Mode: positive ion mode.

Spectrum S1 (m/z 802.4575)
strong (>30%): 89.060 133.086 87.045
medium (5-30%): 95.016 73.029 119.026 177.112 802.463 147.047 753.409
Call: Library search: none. Formula: undetermined. Low-mass fragments fit 89.060 C4H9O2+, 87.045 C4H7O2+, 73.029 C3H5O2+. Retention 1.8 min.

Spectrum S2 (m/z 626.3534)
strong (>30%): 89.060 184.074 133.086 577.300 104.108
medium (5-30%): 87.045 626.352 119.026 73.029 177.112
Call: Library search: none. Formula: undetermined. Low-mass fragments fit 104.108 C5H14NO+, 89.060 C4H9O2+, 87.045 C4H7O2+, 73.029 C3H5O2+. Retention 1.9 min.

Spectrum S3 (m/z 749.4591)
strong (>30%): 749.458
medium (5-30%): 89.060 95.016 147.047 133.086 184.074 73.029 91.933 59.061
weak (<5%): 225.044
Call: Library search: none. Formula: undetermined. Low-mass fragments fit 89.060 C4H9O2+, 73.029 C3H5O2+, 59.061 C2H7N2+. Retention 1.8 min.

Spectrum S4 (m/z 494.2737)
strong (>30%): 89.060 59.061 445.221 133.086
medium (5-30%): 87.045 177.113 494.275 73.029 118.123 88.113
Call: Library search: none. Formula: undetermined. Low-mass fragments fit 118.123 C6H16NO+, 89.060 C4H9O2+, 88.113 C5H14N+, 87.045 C4H7O2+, 73.029 C3H5O2+, 59.061 C2H7N2+. Retention 2.0 min.

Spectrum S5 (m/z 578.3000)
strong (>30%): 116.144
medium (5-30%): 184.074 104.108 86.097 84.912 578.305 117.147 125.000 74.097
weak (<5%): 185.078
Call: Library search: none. Formula: undetermined. Low-mass fragments fit 116.144 C7H18N+, 104.108 C5H14NO+, 86.097 C5H12N+, 74.097 C4H12N+. Retention 2.2 min.

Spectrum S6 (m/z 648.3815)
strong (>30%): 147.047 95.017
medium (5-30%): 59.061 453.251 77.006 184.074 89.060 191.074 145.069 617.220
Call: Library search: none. Formula: undetermined. Low-mass fragments fit 89.060 C4H9O2+, 59.061 C2H7N2+. Retention 2.0 min.

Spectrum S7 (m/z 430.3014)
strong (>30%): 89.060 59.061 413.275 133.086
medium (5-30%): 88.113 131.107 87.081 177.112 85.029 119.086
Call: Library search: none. Formula candidates: C20H40N5O5+ (90% of fragment height). Neutral losses: NH3 to 413.275. Low-mass fragments fit 119.086 C9H11+, 89.060 C4H9O2+, 88.113 C5H14N+, 85.029 C4H5O2+, 59.061 C2H7N2+. Retention 1.9 min.

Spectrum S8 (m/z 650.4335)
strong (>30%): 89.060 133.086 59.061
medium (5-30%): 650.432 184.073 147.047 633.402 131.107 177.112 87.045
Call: Best ion formula, uncertain: C29H64NO14+. Estimated probability 0.73. Retention 1.9 min.
Annotated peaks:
- 650.432 C29H64NO14+ precursor
- 177.112 C8H17O4+
- 133.086 C6H13O3+
- 131.107 C7H15O2+
- 89.060 C4H9O2+
- 87.045 C4H7O2+
Candidates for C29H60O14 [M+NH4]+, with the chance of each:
- CCCOCCOCCOCCOCCOCCOCCOCCOCCOCCOCCOCCOCCOCCO (in silico), p=0.09
- CC(C)OCCOCCOCCOCCOCCOCCOCCOCCOCCOCCOCCOCCOCCO (in silico), p=0.06
- something else, p=0.85

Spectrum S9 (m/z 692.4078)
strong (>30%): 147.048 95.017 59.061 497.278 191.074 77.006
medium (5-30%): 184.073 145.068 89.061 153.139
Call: Best ion formula, uncertain: C30H62NO16+. This scan alone may not settle the call. Some main peaks are unassigned, so the spectrum may be mixed. Retention 2.0 min.

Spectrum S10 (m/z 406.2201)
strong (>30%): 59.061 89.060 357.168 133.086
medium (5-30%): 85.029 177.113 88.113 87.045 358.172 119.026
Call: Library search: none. Formula: undetermined. Low-mass fragments fit 89.060 C4H9O2+, 88.113 C5H14N+, 87.045 C4H7O2+, 85.029 C4H5O2+, 59.061 C2H7N2+. Retention 1.9 min.

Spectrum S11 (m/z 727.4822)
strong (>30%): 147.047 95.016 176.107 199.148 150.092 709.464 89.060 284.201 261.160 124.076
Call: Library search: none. Formula: undetermined. Low-mass fragments fit 89.060 C4H9O2+. Retention 1.8 min.

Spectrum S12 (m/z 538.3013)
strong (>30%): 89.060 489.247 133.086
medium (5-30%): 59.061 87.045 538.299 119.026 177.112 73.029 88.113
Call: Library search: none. Formula: undetermined. Low-mass fragments fit 89.060 C4H9O2+, 88.113 C5H14N+, 87.045 C4H7O2+, 73.029 C3H5O2+, 59.061 C2H7N2+. Retention 1.9 min.

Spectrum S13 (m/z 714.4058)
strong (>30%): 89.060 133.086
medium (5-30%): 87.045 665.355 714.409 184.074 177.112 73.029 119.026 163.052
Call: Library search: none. Formula: undetermined. Low-mass fragments fit 89.060 C4H9O2+, 87.045 C4H7O2+, 73.029 C3H5O2+. Retention 1.9 min.

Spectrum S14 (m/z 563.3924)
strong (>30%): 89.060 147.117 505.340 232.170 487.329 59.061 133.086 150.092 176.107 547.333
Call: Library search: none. Formula: undetermined. Low-mass fragments fit 147.117 C11H15+, 89.060 C4H9O2+, 59.061 C2H7N2+. Retention 1.8 min.

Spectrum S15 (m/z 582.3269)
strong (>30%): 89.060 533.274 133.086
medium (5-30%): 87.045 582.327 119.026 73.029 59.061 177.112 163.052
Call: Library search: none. Formula: undetermined. Low-mass fragments fit 89.060 C4H9O2+, 87.045 C4H7O2+, 73.029 C3H5O2+, 59.061 C2H7N2+. Retention 1.9 min.

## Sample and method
Sample origin: Homo sapiens
MS platform: Q-Exactive
Preparation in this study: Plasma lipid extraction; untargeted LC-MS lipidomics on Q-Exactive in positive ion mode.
Material: plasma
Clinical group: normal control
Method: positive mode LC-MS, Q-Exactive
Data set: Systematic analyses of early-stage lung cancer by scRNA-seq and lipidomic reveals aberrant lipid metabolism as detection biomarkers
